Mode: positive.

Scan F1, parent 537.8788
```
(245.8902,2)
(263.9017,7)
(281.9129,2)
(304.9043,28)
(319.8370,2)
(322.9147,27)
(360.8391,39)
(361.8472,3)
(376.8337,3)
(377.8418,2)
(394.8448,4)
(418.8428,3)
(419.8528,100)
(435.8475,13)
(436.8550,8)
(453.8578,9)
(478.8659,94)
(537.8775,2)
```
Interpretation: Likely inorganic or metal-containing ion. Observed at 30.1 min.

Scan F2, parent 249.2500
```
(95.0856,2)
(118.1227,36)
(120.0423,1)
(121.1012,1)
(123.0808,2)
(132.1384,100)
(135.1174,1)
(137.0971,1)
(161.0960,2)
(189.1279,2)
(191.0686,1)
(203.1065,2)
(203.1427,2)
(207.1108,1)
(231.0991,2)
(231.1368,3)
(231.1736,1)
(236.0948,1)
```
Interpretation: Formula: undetermined. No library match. Observed at 30.2 min.

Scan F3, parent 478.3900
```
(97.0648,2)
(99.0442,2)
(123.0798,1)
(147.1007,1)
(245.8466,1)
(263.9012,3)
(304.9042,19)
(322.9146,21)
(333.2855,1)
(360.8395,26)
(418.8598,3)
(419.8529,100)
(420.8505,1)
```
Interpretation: Ion formula probably C29H52NO4+. A better scan would help confirm this. Much of the strong signal is not assigned to this ion. Observed at 30.2 min.

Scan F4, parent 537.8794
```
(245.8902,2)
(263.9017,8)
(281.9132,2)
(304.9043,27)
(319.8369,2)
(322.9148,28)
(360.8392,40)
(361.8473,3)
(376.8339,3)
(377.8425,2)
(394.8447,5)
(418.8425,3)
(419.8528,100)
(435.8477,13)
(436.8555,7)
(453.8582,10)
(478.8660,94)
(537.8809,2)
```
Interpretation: Likely inorganic or metal-containing ion. Observed at 30.3 min.

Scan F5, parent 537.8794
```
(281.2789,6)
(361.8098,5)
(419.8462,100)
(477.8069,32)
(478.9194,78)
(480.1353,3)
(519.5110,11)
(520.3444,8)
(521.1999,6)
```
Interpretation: Likely inorganic or metal-containing ion. Observed at 30.3 min.

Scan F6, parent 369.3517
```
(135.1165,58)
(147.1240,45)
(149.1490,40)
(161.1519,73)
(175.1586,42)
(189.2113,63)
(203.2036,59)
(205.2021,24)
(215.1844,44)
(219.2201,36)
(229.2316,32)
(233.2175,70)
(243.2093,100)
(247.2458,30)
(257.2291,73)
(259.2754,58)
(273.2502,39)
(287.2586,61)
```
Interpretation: Ion formula probably C27H45+. A better scan would help confirm this. Much of the strong signal is not assigned to this ion. Observed at 30.4 min.

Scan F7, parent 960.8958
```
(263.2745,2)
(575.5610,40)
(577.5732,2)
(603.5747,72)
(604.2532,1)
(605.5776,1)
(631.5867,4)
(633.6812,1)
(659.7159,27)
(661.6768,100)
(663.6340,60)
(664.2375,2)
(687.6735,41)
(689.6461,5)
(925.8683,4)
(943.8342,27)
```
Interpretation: Ion formula probably C61H118NO6+. Observed at 30.5 min.

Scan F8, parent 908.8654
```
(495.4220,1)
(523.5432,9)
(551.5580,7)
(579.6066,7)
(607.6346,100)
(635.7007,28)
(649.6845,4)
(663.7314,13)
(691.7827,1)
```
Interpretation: Composition C57H114NO6+; not identified further. A better scan would help confirm this. Observed at 30.5 min.

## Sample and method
Instrument: LTQ Velos ETD
Run details: method: LC-MS/MS lipidomics, positive mode; run type: pooled QC
Title: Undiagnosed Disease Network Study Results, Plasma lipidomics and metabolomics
